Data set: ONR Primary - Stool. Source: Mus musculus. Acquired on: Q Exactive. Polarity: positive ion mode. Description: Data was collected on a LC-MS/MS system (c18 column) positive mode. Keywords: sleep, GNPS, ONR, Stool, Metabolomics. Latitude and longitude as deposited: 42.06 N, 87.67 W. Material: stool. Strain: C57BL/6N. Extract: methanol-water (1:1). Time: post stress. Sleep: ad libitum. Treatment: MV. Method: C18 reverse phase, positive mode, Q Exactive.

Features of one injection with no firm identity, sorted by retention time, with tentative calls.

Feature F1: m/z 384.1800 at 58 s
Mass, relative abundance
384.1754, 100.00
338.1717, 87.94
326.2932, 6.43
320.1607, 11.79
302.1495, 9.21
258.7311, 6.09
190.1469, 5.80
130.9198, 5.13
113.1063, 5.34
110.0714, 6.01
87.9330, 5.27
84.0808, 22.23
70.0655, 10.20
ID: Low-mass fragments fit 84.0808 C5H10N+, 70.0655 C4H8N+. Possible markers: 84.0808 (lysine or pipecolate immonium).

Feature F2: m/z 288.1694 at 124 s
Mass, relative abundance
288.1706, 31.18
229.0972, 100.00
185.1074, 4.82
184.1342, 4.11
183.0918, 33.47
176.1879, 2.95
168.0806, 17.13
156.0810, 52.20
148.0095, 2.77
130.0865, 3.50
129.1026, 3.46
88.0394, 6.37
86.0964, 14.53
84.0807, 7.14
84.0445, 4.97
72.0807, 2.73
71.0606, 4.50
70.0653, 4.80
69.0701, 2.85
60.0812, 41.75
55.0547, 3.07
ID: Tentative composition C16H22N3O2+.
Peak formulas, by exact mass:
- 288.1706 precursor
- 229.0972 C13H13N2O2+ loss of C3H9N
- 185.1074 C12H13N2+
- 183.0918 C12H11N2+
- 168.0806 C12H10N+
- 156.0810 C11H10N+
- 88.0394 C3H6NO2+
- 86.0964 C5H12N+
- 84.0807 C5H10N+
- 84.0445 C4H6NO+
- 71.0606 C3H7N2+
- 70.0653 C4H8N+
- 60.0812 C3H10N+
Structure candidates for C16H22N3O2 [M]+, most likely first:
- 0.20 C[N+](C)(C)CC1NC(C(=O)O)Cc2c1[nH]c1ccccc21 (in silico)
- 0.80 something else

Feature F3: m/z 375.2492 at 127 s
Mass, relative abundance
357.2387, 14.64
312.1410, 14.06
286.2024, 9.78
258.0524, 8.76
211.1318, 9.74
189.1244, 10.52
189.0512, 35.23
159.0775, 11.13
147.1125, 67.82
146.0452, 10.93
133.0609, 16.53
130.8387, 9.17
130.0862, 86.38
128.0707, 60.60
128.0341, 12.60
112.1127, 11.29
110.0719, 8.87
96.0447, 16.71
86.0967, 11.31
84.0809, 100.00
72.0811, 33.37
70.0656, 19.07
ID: Likely formula C18H34N2O6 ([M+H]+, ion C18H35N2O6+).
Peak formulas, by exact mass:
- 357.2387 C18H33N2O5+ loss of H2O
- 286.2024 C15H28NO4+ loss of C3H7NO2
- 211.1318 C12H19O3+
- 189.1244 C8H17N2O3+
- 189.0512 C6H9N2O5+
- 147.1125 C6H15N2O2+
- 146.0452 C5H8NO4+
- 133.0609 C4H9N2O3+
- 130.0862 C6H12NO2+
- 128.0707 C6H10NO2+
- 128.0341 C5H6NO3+
- 112.1127 C7H14N+
- 96.0447 C5H6NO+
- 86.0967 C5H12N+
- 84.0809 C5H10N+
- 72.0811 C4H10N+
- 70.0656 C4H8N+
Structure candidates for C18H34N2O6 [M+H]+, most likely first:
- 0.11 NCCCCC(NC(=O)CCCCCCCC(=O)OCCCO)C(=O)O (in silico)
- 0.89 something else

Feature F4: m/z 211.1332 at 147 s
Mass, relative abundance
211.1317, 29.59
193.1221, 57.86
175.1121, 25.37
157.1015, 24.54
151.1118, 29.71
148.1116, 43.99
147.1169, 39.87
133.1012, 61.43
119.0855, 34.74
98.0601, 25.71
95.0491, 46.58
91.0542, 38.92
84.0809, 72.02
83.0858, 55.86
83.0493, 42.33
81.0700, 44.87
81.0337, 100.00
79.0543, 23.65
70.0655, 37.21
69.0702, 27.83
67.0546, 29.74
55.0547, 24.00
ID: Neutral losses: H2O to 193.1221, 2 H2O to 175.1121, C2H4O2 to 151.1118, CH2O2 + H2O to 147.1169. Low-mass fragments fit 151.1118 C10H15O+, 148.1116 C10H14N+, 147.1169 C11H15+, 133.1012 C10H13+, 119.0855 C9H11+, 91.0542 C7H7+, 83.0858 C6H11+, 83.0493 C5H7O+, 81.0700 C6H9+, 81.0337 C5H5O+, 79.0543 C6H7+, 69.0702 C5H9+, 67.0546 C5H7+, 55.0547 C4H7+. Possible markers: 91.0542 (benzyl or tropylium).

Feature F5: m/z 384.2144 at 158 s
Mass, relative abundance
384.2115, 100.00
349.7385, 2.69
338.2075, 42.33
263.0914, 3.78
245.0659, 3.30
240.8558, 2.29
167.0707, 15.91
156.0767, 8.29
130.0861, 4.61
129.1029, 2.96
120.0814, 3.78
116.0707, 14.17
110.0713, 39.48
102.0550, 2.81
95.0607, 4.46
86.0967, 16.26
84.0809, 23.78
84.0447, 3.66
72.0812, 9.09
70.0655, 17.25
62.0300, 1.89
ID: Likely formula C18H29N3O6 ([M+H]+, ion C18H30N3O6+).
Peak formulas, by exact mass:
- 384.2115 precursor
- 338.2075 C17H28N3O4+ loss of CH2O2
- 167.0707 C9H11O3+
- 156.0767 C6H10N3O2+
- 130.0861 C6H12NO2+
- 129.1029 C6H13N2O+
- 120.0814 C8H10N+
- 116.0707 C5H10NO2+
- 110.0713 C5H8N3+
- 102.0550 C4H8NO2+
- 95.0607 C5H7N2+
- 86.0967 C5H12N+
- 84.0809 C5H10N+
- 84.0447 C4H6NO+
- 72.0812 C4H10N+
- 70.0655 C4H8N+

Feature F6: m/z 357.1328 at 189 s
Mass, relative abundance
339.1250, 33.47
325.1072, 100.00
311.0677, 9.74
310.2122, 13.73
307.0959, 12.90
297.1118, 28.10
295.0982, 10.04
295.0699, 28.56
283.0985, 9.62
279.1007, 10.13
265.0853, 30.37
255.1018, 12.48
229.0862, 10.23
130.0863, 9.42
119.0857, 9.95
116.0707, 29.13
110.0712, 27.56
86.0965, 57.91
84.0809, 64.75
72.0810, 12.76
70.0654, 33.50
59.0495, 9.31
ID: Neutral losses: CH4O to 325.1072, C2H4O2 to 297.1118. Low-mass fragments fit 130.0863 C6H12NO2+, 119.0857 C9H11+, 116.0707 C5H10NO2+, 110.0712 C5H8N3+, 86.0965 C5H12N+, 84.0809 C5H10N+, 72.0810 C4H10N+, 70.0654 C4H8N+, 59.0495 C3H7O+. Possible markers: 110.0712 (histidine immonium), 86.0965 (leucine or isoleucine immonium), 84.0809 (lysine or pipecolate immonium).

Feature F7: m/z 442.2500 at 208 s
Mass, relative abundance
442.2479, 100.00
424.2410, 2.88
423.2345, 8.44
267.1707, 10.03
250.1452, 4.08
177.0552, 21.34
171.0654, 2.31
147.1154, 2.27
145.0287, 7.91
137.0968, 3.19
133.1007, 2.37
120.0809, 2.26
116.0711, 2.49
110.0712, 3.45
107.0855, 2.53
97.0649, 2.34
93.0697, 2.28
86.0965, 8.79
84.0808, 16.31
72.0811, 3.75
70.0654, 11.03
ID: Neutral losses: H2O to 424.2410. Low-mass fragments fit 137.0968 C9H13O+, 133.1007 C10H13+, 120.0809 C8H10N+, 116.0711 C5H10NO2+, 110.0712 C5H8N3+, 107.0855 C8H11+, 97.0649 C6H9O+, 93.0697 C7H9+, 86.0965 C5H12N+, 84.0808 C5H10N+, 72.0811 C4H10N+, 70.0654 C4H8N+. Possible markers: 110.0712 (histidine immonium), 86.0965 (leucine or isoleucine immonium), 84.0808 (lysine or pipecolate immonium).

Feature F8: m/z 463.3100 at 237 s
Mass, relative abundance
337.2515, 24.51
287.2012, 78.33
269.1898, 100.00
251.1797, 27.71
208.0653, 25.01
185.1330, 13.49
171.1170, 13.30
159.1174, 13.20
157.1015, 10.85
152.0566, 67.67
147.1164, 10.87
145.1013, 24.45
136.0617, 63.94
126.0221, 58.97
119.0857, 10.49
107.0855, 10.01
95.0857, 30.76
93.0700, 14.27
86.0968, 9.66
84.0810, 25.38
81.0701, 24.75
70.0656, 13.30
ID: Low-mass fragments fit 171.1170 C13H15+, 159.1174 C12H15+, 157.1015 C12H13+, 147.1164 C11H15+, 145.1013 C11H13+, 119.0857 C9H11+, 107.0855 C8H11+, 95.0857 C7H11+, 93.0700 C7H9+, 86.0968 C5H12N+, 84.0810 C5H10N+, 81.0701 C6H9+, 70.0656 C4H8N+. Possible markers: 84.0810 (lysine or pipecolate immonium).

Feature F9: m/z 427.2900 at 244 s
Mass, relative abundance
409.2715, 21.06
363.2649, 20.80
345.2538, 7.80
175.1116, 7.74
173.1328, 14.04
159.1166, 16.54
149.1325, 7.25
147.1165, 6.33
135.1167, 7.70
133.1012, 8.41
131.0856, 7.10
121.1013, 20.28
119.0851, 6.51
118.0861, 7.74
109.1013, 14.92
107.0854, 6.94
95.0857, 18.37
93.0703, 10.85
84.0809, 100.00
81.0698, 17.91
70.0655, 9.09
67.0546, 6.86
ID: Low-mass fragments fit 173.1328 C13H17+, 159.1166 C12H15+, 149.1325 C11H17+, 147.1165 C11H15+, 135.1167 C10H15+, 133.1012 C10H13+, 131.0856 C10H11+, 121.1013 C9H13+, 119.0851 C9H11+, 118.0861 C5H12NO2+, 109.1013 C8H13+, 107.0854 C8H11+, 95.0857 C7H11+, 93.0703 C7H9+, 84.0809 C5H10N+, 81.0698 C6H9+, 70.0655 C4H8N+, 67.0546 C5H7+. Possible markers: 84.0809 (lysine or pipecolate immonium).

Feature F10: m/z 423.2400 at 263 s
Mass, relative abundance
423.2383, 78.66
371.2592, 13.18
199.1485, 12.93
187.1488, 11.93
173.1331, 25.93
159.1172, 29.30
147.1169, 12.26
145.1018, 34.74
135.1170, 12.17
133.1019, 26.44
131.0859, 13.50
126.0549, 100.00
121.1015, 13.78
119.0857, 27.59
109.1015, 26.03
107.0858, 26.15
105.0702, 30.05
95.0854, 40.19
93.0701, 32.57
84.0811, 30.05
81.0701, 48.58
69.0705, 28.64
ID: Tentative formulas, best first: C24H31N4O3+ (97% of fragment height). Low-mass fragments fit 173.1331 C13H17+, 159.1172 C12H15+, 147.1169 C11H15+, 145.1018 C11H13+, 135.1170 C10H15+, 133.1019 C10H13+, 131.0859 C10H11+, 121.1015 C9H13+, 119.0857 C9H11+, 109.1015 C8H13+, 107.0858 C8H11+, 105.0702 C8H9+, 95.0854 C7H11+, 93.0701 C7H9+, 84.0811 C5H10N+, 81.0701 C6H9+, 69.0705 C5H9+. Possible markers: 84.0811 (lysine or pipecolate immonium).

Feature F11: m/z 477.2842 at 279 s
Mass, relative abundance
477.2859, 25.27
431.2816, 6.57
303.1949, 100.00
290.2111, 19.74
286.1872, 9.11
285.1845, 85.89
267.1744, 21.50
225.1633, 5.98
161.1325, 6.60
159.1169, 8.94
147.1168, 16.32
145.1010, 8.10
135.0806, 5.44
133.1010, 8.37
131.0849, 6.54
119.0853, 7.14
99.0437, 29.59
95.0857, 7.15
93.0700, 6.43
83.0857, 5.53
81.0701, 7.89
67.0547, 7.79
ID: Tentative composition C27H41O7+.
Peak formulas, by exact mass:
- 477.2859 precursor
- 303.1949 C19H27O3+
- 285.1845 C19H25O2+
- 267.1744 C19H23O+
- 225.1633 C17H21+
- 161.1325 C12H17+
- 159.1169 C12H15+
- 147.1168 C11H15+
- 145.1010 C11H13+
- 135.0806 C9H11O+
- 133.1010 C10H13+
- 131.0849 C10H11+
- 119.0853 C9H11+
- 99.0437 C5H7O2+
- 95.0857 C7H11+
- 93.0700 C7H9+
- 83.0857 C6H11+
- 81.0701 C6H9+
- 67.0547 C5H7+

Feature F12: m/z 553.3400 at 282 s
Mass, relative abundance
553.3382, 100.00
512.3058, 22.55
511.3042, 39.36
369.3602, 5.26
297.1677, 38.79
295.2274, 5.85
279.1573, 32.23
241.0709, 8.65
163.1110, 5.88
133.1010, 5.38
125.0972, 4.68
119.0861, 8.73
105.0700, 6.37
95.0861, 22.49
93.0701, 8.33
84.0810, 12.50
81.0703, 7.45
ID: Low-mass fragments fit 133.1010 C10H13+, 119.0861 C9H11+, 105.0700 C8H9+, 95.0861 C7H11+, 93.0701 C7H9+, 84.0810 C5H10N+, 81.0703 C6H9+. Possible markers: 84.0810 (lysine or pipecolate immonium).

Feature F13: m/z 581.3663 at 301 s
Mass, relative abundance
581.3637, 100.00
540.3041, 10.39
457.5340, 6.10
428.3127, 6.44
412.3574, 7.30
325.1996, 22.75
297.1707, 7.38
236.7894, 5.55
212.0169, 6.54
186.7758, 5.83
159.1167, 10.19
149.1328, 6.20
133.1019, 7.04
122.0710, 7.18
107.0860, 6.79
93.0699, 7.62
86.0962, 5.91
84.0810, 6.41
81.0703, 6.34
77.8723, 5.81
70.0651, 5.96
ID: Low-mass fragments fit 159.1167 C12H15+, 149.1328 C11H17+, 133.1019 C10H13+, 122.0710 C6H8N3+, 107.0860 C8H11+, 93.0699 C7H9+, 86.0962 C5H12N+, 84.0810 C5H10N+, 81.0703 C6H9+, 70.0651 C4H8N+. Possible markers: 86.0962 (leucine or isoleucine immonium), 84.0810 (lysine or pipecolate immonium), 70.0651 (proline immonium).

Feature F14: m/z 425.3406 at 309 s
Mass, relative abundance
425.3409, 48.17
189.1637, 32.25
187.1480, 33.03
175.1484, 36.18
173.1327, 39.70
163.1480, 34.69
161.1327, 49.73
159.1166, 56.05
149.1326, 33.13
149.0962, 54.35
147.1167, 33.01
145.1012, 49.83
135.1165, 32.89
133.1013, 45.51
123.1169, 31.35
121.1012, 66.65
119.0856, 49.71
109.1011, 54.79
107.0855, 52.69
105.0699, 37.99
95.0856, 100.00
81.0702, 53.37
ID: Low-mass fragments fit 173.1327 C13H17+, 163.1480 C12H19+, 161.1327 C12H17+, 159.1166 C12H15+, 149.1326 C11H17+, 149.0962 C10H13O+, 147.1167 C11H15+, 145.1012 C11H13+, 135.1165 C10H15+, 133.1013 C10H13+, 123.1169 C9H15+, 121.1012 C9H13+, 119.0856 C9H11+, 109.1011 C8H13+, 107.0855 C8H11+, 105.0699 C8H9+, 95.0856 C7H11+, 81.0702 C6H9+.

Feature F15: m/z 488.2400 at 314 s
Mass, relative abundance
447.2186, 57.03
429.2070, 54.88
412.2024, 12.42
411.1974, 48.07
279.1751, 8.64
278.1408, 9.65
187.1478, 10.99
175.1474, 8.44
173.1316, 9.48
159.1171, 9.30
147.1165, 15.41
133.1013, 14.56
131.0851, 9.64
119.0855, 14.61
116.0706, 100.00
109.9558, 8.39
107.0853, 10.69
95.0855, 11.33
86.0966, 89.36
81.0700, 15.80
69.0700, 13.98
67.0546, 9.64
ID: Low-mass fragments fit 173.1316 C13H17+, 159.1171 C12H15+, 147.1165 C11H15+, 133.1013 C10H13+, 131.0851 C10H11+, 119.0855 C9H11+, 116.0706 C5H10NO2+, 107.0853 C8H11+, 95.0855 C7H11+, 86.0966 C5H12N+, 81.0700 C6H9+, 69.0700 C5H9+, 67.0546 C5H7+. Possible markers: 86.0966 (leucine or isoleucine immonium).

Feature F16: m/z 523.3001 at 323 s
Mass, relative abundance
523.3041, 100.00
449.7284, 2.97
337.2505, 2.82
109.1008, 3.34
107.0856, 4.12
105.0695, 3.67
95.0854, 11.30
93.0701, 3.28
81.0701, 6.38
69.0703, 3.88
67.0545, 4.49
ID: Tentative composition C30H44NaO6+. This ion alone may not settle the call.
Peak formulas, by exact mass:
- 523.3041 precursor
- 337.2505 C22H34NaO+
- 109.1008 C8H13+
- 107.0856 C8H11+
- 105.0695 C8H9+
- 95.0854 C7H11+
- 93.0701 C7H9+
- 81.0701 C6H9+
- 69.0703 C5H9+
- 67.0545 C5H7+

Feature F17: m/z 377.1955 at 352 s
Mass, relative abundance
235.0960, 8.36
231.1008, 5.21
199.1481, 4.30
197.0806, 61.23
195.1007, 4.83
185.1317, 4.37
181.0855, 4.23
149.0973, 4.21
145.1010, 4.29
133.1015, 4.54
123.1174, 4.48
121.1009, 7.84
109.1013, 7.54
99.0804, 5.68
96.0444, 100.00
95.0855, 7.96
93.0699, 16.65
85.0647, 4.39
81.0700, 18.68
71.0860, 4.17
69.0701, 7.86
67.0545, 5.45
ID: Tentative composition C21H29O6+. This spectrum alone may not be enough to confirm it.

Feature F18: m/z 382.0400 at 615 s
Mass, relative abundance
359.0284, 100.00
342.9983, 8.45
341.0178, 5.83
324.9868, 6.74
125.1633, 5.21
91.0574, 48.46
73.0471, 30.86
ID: Reads as siloxane background ion.
